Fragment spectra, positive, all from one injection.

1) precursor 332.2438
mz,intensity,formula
332.2394,218,C17H34NO5+ (precursor)
315.2162,172,C17H31O5+
315.1245,203,
297.2423,183,
283.1913,224,C16H27O4+
265.2150,65,
251.1625,298,C15H23O3+
223.0627,68,
191.1787,267,C14H23+
153.1255,61,
149.0592,999,C9H9O2+
135.1170,132,C10H15+
119.0856,107,C9H11+
105.0331,94,C7H5O+
ID: Best ion formula, uncertain: C17H34NO5+. Eluted at 0.8 min.

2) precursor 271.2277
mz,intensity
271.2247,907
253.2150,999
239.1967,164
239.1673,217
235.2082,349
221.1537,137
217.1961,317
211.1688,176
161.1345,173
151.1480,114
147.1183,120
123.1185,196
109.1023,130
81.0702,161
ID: Mass differences fit 3 H2O to 217.1961. Low-mass fragments fit 151.1480 C11H19+, 81.0702 C6H9+. Eluted at 0.8 min.

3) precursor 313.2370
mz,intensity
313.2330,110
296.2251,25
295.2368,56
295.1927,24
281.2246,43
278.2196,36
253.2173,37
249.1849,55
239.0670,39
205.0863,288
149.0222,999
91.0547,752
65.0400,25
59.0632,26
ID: Best ion formula, uncertain: C18H33O4+. The call may need more than this one scan. Eluted at 0.9 min.

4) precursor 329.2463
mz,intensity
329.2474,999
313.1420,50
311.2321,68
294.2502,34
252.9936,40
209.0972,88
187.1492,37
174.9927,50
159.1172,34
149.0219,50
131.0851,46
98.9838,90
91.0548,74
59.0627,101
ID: Best ion formula, uncertain: C20H34NaO2+. Eluted at 0.8 min.

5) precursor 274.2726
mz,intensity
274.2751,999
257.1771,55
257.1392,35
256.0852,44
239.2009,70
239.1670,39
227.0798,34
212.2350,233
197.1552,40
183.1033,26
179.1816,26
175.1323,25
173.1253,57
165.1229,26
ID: Best ion formula, uncertain: C16H36NO2+. This scan alone may not settle the call. Eluted at 0.8 min.

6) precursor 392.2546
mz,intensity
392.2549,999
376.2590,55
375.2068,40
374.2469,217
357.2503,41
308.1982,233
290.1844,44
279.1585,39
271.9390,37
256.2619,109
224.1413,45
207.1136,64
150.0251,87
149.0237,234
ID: C21H34N3O4+; most likely C21H33N3O4 as [M+H]+. No structure assigned. Eluted at 0.9 min.

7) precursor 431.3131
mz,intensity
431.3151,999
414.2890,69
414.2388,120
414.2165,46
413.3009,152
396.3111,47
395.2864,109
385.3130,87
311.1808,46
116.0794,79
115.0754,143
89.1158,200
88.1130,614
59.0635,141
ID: Mass differences fit H2O to 413.3009. Low-mass fragments fit 88.1130 C5H14N+. Eluted at 0.9 min.

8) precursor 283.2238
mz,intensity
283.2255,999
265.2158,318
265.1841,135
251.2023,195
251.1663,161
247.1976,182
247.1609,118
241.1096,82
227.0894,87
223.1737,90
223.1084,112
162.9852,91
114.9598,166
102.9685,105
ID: No confident match or formula. Eluted at 0.8 min.

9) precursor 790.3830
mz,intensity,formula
790.3796,287,C44H56NO12+ (precursor)
605.5513,184,
415.2181,963,C17H35O11+
414.2158,999,
413.9066,21,
404.2061,628,C22H30NO6+
387.1811,969,C22H27O6+
267.1232,61,C14H19O5+
121.0633,23,
105.0697,44,C8H9+
ID: Best ion formula, uncertain: C44H56NO12+. Another ion of the same compound would help confirm this. Eluted at 0.6 min.

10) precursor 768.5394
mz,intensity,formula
768.5403,276,C42H70N7O6+ (precursor)
751.5143,201,C42H67N6O6+
393.2872,876,C21H37N4O3+
376.2602,999,C21H34N3O3+
ID: Tentatively CC(C)(C)C(=O)Nc1cc(NC(=O)C(C)(C)C)cc(NC(=O)C(C)(C)C)c1 (C21H33N3O3, [2M+NH4]+). Class: Benzene and substituted derivatives. Another ion of the same compound would help confirm this. Eluted at 0.7 min.

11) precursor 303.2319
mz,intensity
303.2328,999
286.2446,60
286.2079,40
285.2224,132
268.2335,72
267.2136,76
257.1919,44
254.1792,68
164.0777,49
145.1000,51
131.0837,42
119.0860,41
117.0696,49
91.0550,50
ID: Composition C20H31O2+; not identified further. Eluted at 0.8 min.

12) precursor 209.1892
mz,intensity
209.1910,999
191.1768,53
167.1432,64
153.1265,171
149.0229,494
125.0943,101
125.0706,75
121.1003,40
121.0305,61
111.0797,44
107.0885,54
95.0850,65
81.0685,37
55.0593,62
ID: C14H25O+; most likely C14H24O as [M+H]+. No structure assigned. Eluted at 0.8 min.

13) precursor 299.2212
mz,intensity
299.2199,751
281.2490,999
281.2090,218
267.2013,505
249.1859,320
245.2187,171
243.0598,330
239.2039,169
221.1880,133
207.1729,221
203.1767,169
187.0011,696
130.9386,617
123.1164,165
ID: Best ion formula, uncertain: C17H31O4+. Eluted at 0.8 min.

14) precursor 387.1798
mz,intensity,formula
387.1813,999,C22H27O6+ (precursor)
369.1703,25,
281.1011,34,C14H17O6+
267.1241,67,C14H19O5+
147.0663,31,
129.0566,28,
121.0653,150,C8H9O+
119.0503,25,
105.0708,766,C8H9+
93.0695,26,
79.0558,17,
77.0392,18,
69.0352,24,
59.0633,16,
ID: C22H27O6+; most likely C22H26O6 as [M+H]+. No structure assigned. Eluted at 0.6 min.
Candidates for C22H26O6 [M+H]+, with the chance of each: Cc1ccc(C2OC3COC(c4ccc(C)cc4)OC3C(C(O)CO)O2)cc1 (51%) | Cc1ccc(C2OCC(C3OC(c4ccc(C)cc4)OC3C(O)CO)O2)cc1 (5%) | Cc1ccc(C2OCC(C(O)C(O)C3COC(c4ccc(C)cc4)O3)O2)cc1 (4%) | not listed (40%)

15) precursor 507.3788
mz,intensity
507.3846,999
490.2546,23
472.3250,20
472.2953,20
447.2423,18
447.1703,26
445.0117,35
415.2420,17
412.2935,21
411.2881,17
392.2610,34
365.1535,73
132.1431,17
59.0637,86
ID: Not annotated. Eluted at 0.9 min.

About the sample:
Organism or sample type: Mus musculus
Study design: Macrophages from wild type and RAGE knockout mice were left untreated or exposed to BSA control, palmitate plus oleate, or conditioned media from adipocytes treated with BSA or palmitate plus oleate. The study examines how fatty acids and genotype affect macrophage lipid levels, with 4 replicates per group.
Method: QTOF positive mode
Genotype: RAGE knockout
Material: macrophages
Dataset: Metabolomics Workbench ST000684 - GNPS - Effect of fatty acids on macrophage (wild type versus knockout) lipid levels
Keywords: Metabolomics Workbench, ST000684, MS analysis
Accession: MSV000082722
